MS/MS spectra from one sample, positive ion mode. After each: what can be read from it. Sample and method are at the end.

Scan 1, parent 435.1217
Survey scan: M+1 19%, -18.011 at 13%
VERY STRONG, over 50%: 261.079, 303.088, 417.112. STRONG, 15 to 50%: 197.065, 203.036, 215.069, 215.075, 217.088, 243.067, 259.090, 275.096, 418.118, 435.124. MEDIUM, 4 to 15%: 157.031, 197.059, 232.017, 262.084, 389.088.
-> Formula candidates: C20H23N2O7S+ (score 0.32, explains 93%). Losses from the precursor: H2O to 417.112, C6H8O6 to 259.090. Eluted at 3.3 min. Energy setting: 15.

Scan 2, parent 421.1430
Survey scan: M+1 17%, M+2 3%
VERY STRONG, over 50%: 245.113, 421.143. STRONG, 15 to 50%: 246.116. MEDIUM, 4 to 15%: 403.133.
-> Formula candidates: C20H25N2O6S+ (score 0.69, explains 89%). The first would be C20H24N2O6S as [M+H]+. Assuming C20H25N2O6S+: fragments: 403.133 C20H23N2O5S+, 245.113 C10H17N2O5+. Losses from the precursor: C6H8O6 to 245.113. Eluted at 3.5 min. Energy setting: 15.

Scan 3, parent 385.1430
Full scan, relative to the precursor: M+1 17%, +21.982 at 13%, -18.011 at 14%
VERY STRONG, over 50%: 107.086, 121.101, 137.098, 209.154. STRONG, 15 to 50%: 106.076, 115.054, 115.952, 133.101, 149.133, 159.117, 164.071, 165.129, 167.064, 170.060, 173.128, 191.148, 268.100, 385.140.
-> C16H26NaO9+; most likely C16H26O9 as [M+Na]+. No structure assigned. A better scan would help confirm this. Eluted at 3.5 min. Energy setting: 15.
Annotated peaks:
- 107.086: C8H11+
- 115.054: C9H7+
- 121.101: C9H13+
- 133.101: C10H13+
- 149.133: C11H17+
- 159.117: C12H15+
- 165.129: C11H17O+
- 209.154: C13H21O2+

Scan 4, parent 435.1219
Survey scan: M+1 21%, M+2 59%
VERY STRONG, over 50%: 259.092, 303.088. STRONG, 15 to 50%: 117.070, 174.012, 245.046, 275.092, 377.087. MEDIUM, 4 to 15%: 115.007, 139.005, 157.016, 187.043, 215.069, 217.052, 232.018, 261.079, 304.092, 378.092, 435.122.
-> Losses from the precursor: C6H8O6 to 259.092. By mass alone: 117.070 C9H9+. Eluted at 3.6 min. Energy setting: 15.

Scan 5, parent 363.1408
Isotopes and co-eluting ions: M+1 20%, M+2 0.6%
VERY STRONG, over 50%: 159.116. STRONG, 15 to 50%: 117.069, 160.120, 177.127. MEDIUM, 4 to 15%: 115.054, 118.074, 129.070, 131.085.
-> Composition C19H23O7+; not identified further. A better scan would help confirm this. Eluted at 3.9 min. Energy setting: 15.
Annotated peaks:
- 115.054: C9H7+
- 117.069: C9H9+
- 129.070: C10H9+
- 131.085: C10H11+
- 159.116: C12H15+
- 177.127: C12H17O+

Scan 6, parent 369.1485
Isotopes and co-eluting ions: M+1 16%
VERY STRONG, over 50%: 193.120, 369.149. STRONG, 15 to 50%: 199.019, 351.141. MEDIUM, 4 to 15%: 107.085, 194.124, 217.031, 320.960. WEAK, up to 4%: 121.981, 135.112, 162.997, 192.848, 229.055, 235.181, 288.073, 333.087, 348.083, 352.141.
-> Ion formula probably C16H26NaO8+. A better scan would help confirm this. Eluted at 3.9 min. Energy setting: 15.
Annotated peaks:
- 107.085: C8H11+
- 193.120: C10H18NaO2+
- 217.031: C6H10NaO7+
- 351.141: C16H24NaO7+ (H2O lost)
- 369.149: precursor

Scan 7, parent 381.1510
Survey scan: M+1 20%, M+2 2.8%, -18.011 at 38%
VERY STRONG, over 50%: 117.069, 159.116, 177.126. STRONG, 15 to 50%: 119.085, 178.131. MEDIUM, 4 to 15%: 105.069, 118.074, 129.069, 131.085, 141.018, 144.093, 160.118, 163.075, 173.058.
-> Formula candidates: C14H25N2O10+ (score 0.16, explains 82%). Eluted at 3.9 min. Energy setting: 15.

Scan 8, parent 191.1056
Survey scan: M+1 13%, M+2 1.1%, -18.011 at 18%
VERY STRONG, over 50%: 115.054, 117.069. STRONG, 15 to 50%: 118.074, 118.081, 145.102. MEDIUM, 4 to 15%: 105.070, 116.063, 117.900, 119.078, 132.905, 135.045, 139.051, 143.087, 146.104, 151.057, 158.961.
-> Composition C12H15O2+; not identified further. A better scan would help confirm this. Eluted at 3.9 min. Energy setting: 15.

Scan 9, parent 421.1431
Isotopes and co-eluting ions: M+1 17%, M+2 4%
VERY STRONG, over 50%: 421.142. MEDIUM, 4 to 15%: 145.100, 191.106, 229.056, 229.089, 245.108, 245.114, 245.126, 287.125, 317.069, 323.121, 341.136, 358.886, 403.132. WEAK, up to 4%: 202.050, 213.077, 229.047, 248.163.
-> Formula candidates: C20H25N2O6S+ (score 0.33, explains 91%). Losses from the precursor: H2O to 403.132. Eluted at 4.1 min. Energy setting: 15.

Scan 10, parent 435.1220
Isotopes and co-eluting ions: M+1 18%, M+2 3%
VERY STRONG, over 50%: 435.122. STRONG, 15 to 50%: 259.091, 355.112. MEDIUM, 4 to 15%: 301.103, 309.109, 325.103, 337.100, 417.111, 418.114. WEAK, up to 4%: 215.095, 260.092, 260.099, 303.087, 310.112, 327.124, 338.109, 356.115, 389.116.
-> Formula candidates: C20H23N2O7S+ (score 0.61, explains 90%). The first would be C20H22N2O7S as [M+H]+. Assuming C20H23N2O7S+: peaks explained: 417.111 C20H21N2O6S+, 389.116 C19H21N2O5S+, 355.112 C19H19N2O3S+, 337.100 C19H17N2O2S+, 309.109 C14H17N2O6+, 303.087 C16H15O6+, 260.092 C14H14NO4+. Losses from the precursor: H2O to 417.111, C6H8O6 to 259.091. Eluted at 4.1 min. Energy setting: 15.

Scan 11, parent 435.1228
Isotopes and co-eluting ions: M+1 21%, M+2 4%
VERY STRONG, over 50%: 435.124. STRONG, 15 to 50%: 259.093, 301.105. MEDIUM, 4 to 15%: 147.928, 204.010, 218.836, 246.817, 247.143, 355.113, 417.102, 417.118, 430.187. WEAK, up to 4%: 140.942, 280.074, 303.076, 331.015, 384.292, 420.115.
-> Ion formula probably C19H24NaO10+. A better scan would help confirm this. Eluted at 4.4 min. Energy setting: 15.
Annotated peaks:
- 259.093: C13H16NaO4+
- 355.113: C18H20NaO6+ (CH4O4 lost)
- 417.118: C19H22NaO9+ (H2O lost)
- 435.124: precursor

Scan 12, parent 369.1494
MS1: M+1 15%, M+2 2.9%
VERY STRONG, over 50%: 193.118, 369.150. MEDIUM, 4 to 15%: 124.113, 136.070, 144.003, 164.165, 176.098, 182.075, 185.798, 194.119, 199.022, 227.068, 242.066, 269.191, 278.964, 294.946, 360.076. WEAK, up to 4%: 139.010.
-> Ion formula probably C16H26NaO8+. A better scan would help confirm this. Eluted at 4.4 min. Energy setting: 15.

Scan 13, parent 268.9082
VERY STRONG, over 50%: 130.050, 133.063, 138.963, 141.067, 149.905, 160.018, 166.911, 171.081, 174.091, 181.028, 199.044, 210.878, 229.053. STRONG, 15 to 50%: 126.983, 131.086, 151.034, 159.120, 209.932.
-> Unassigned. The spectrum may be mixed. Eluted at 4.5 min. Energy setting: 15.

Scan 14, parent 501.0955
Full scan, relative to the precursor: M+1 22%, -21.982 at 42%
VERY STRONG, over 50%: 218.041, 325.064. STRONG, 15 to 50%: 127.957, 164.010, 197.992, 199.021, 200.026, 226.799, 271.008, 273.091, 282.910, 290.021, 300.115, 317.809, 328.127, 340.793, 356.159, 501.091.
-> Ion formula probably C22H22NaO12+. A better scan would help confirm this. Eluted at 4.5 min. Energy setting: 15.

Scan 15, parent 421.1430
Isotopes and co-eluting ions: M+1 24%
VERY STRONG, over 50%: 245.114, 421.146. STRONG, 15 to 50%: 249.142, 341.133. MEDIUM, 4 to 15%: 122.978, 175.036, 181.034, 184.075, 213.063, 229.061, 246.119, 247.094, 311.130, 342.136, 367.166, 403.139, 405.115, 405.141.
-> Ion formula probably C19H26NaO9+. A better scan would help confirm this. Eluted at 4.6 min. Energy setting: 15.

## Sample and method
Mass spectrometer: Waters SYNAPT G2-S
